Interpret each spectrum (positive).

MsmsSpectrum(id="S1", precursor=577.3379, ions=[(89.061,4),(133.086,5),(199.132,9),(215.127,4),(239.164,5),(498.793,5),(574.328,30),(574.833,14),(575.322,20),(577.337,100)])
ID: Best ion formula, uncertain: C32H49O9+. A better scan would help confirm this. Retention time: 4.3 min.

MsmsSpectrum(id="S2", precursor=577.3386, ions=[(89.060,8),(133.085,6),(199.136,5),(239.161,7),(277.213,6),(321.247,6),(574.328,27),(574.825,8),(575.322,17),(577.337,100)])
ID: Best ion formula, uncertain: C32H49O9+. A better scan would help confirm this. Retention time: 4.4 min.

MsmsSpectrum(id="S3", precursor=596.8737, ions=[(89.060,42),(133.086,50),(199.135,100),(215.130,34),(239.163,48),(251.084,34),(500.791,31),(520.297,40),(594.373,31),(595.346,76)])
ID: Fragments with one fitting formula: 89.060 C4H9O2+. Often a marker: 89.060 (polyethylene glycol unit); isomers are possible. Retention time: 4.4 min.

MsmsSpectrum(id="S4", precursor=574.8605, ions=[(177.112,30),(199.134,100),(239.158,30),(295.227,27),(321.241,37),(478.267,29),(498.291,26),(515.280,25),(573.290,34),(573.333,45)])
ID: Unassigned. Retention time: 4.4 min.

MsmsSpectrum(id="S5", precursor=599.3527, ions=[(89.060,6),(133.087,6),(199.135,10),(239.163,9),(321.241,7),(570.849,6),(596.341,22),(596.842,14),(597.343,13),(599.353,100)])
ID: Fragments with one fitting formula: 89.060 C4H9O2+. Often a marker: 89.060 (polyethylene glycol unit); isomers are possible. Retention time: 4.4 min.

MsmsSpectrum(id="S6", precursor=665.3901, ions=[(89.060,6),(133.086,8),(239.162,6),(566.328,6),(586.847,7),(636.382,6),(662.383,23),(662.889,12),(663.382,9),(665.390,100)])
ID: Fragments with one fitting formula: 89.060 C4H9O2+. Often a marker: 89.060 (polyethylene glycol unit); isomers are possible. Retention time: 4.4 min.

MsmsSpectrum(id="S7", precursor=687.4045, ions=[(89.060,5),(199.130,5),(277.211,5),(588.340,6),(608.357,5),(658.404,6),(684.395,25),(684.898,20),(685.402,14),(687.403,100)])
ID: Fragments with one fitting formula: 89.060 C4H9O2+. Often a marker: 89.060 (polyethylene glycol unit); isomers are possible. Retention time: 4.4 min.

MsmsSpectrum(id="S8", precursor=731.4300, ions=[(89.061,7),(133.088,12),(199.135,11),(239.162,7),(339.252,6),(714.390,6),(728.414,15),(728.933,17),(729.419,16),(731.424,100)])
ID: Not annotated. Retention time: 4.5 min.
